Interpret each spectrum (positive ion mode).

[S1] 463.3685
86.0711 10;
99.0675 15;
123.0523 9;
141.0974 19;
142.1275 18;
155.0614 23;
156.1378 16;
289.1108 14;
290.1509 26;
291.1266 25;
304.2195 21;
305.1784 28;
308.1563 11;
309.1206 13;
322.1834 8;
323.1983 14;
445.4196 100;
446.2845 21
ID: Low-mass fragments fit 86.0711 C3H8N3+. No confident formula. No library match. Retention time: 48.5 min.

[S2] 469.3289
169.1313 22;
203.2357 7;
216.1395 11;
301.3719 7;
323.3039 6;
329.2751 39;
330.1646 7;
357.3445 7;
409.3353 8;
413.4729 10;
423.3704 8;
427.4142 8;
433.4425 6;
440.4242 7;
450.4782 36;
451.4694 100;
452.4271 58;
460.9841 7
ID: Best ion formula, uncertain: C28H46NaO4+. This ion alone may not settle the call. Retention time: 49.8 min.

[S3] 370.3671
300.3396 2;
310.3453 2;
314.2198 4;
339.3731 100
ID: Best ion formula, uncertain: C23H48NO2+. Retention time: 51.6 min.

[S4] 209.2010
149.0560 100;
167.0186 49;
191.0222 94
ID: Best ion formula, uncertain: C13H25N2+. Much of the strong signal is not assigned to this ion. Retention time: 49.6 min.

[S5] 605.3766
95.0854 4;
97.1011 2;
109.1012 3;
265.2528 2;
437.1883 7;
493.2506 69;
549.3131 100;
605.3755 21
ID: Precursor loses C4H8 to 549.3131. Candidate ion formulas, none certain: C45H49O+, score 0.39. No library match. Retention time: 53.0 min.

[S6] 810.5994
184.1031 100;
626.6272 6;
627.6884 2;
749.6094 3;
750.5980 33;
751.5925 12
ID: Best ion formula, uncertain: C46H85NO8P+. Much of the strong signal is not assigned to this ion. Retention time: 56.0 min.

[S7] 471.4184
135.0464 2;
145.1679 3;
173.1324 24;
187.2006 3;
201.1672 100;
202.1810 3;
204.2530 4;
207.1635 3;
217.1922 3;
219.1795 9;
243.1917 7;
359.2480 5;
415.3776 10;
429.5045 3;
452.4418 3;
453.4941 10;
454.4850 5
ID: Best ion formula, uncertain: C32H55O2+. Retention time: 57.2 min.

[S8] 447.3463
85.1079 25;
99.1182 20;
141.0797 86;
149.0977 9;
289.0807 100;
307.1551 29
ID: Best ion formula, uncertain: C28H47O4+. A better scan would help confirm this. Much of the strong signal is not assigned to this ion. Retention time: 47.2 min.

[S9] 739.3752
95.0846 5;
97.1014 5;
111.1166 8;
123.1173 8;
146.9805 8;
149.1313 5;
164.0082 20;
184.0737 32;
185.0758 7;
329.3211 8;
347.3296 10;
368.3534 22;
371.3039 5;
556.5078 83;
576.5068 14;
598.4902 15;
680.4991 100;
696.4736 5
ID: Low-mass fragments fit 123.1173 C9H15+, 111.1166 C8H15+. No confident formula. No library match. Retention time: 53.6 min.

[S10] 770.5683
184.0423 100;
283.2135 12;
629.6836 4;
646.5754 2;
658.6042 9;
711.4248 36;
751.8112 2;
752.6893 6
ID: Best ion formula, uncertain: C43H81NO8P+. Retention time: 52.0 min.

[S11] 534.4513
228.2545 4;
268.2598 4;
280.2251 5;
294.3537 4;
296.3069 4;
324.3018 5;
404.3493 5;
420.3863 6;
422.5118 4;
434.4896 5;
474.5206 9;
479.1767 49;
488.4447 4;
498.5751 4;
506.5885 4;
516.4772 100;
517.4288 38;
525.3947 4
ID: Best ion formula, uncertain: C33H60NO4+. Much of the strong signal is not assigned to this ion. Retention time: 48.8 min.

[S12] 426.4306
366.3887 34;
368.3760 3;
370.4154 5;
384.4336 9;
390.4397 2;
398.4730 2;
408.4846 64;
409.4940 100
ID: The ion is C27H56NO2+. A better scan would help confirm this. Much of the strong signal is not assigned to this ion. Retention time: 49.2 min.

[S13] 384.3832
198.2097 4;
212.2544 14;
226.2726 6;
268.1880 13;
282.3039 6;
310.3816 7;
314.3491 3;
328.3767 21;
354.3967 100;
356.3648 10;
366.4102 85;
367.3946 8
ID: The ion is C24H50NO2+. Retention time: 50.6 min.

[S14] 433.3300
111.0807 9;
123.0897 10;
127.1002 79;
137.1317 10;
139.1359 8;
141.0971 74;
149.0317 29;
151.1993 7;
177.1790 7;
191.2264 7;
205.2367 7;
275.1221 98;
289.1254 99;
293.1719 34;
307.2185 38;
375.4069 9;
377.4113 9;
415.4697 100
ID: Best ion formula, uncertain: C27H45O4+. A better scan would help confirm this. Much of the strong signal is not assigned to this ion. Retention time: 57.5 min.

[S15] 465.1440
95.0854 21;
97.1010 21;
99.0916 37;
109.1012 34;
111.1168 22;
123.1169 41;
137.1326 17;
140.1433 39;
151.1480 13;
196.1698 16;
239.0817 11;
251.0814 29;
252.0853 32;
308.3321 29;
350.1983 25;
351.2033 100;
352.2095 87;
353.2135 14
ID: Low-mass fragments fit 151.1480 C11H19+, 140.1433 C9H18N+, 137.1326 C10H17+, 123.1169 C9H15+, 111.1168 C8H15+, 109.1012 C8H13+, 99.0916 C5H11N2+, 97.1010 C7H13+, 95.0854 C7H11+. No confident formula. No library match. Retention time: 51.2 min.

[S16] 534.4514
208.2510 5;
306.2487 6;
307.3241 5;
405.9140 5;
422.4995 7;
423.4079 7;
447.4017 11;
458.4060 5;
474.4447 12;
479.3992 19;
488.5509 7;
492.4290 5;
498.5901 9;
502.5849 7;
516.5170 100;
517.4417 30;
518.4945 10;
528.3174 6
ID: Best ion formula, uncertain: C33H60NO4+. Retention time: 46.8 min.

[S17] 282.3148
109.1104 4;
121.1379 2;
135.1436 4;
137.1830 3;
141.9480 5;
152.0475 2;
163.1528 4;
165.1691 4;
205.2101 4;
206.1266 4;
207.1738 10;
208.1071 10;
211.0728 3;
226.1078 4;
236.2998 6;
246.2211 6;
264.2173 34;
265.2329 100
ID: Best ion formula, uncertain: C19H40N+. Possibly formed in the source. Much of the strong signal is not assigned to this ion. Retention time: 47.8 min.

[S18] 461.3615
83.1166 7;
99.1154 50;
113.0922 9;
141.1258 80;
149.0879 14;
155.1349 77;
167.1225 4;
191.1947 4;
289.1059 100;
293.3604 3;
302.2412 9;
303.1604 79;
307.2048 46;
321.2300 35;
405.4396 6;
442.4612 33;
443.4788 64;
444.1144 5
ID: The ion is C29H49O4+. A better scan would help confirm this. Much of the strong signal is not assigned to this ion. Retention time: 55.5 min.

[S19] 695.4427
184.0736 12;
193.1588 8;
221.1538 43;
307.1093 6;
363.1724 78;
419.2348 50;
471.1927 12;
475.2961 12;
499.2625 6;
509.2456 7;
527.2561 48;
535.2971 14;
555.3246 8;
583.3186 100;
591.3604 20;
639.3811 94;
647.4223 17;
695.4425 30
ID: Precursor loses C4H8 to 639.3811. Candidate ion formulas, none certain: C42H64O6P+, score 0.26. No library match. Retention time: 49.2 min.

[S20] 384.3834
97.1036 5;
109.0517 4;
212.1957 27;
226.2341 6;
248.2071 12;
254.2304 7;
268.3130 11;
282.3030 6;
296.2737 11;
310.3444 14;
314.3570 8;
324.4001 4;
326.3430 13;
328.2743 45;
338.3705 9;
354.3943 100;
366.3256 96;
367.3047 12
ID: The ion is C24H50NO2+. Retention time: 49.3 min.

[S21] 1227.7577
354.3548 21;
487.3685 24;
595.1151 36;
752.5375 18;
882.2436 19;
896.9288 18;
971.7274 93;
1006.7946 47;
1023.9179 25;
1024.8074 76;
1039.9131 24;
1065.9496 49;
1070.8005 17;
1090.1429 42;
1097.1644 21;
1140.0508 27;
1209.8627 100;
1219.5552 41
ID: No confident formula. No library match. Retention time: 48.4 min.

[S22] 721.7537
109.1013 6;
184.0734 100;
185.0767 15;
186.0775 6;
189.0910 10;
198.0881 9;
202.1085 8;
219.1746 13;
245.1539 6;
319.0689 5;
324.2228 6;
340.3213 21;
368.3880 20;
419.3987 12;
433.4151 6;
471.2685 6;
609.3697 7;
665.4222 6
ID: Low-mass fragments fit 109.1013 C8H13+. No confident formula. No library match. Retention time: 51.4 min.

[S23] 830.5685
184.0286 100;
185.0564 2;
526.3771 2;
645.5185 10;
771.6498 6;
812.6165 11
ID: Best ion formula, uncertain: C48H81NO8P+. Retention time: 49.9 min.
Peaks: 184.0286 C8H9O3P+•

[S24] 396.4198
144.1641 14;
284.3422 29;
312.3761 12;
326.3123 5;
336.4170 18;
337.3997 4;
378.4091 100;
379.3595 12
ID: Best ion formula, uncertain: C26H54NO+. Retention time: 51.6 min.
Peaks: 378.4091 C26H52N+ (H2O lost)

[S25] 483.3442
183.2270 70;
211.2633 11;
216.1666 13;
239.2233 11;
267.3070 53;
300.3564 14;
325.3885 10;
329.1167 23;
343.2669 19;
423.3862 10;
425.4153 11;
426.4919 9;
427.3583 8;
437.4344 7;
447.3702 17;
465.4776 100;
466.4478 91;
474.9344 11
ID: Best ion formula, uncertain: C29H48NaO4+. This ion alone may not settle the call. Retention time: 49.4 min.

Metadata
Organism or sample type: Homo sapiens
Acquired on: LTQ Orbitrap Velos
Run details: extract: MPLEx chloroform phase (lipids); treatment: icMERS-CoV infection; time: 36 h; material: primary human microvascular endothelial cells; method: lipidomics, positive mode, HSS T3 column, LTQ Orbitrap Velos
Dataset: Primary human microvascular endothelial cells lipidome response to an icMERS (GNPS)
Tags: omics, lipidomics, MERS-CoV
Accession: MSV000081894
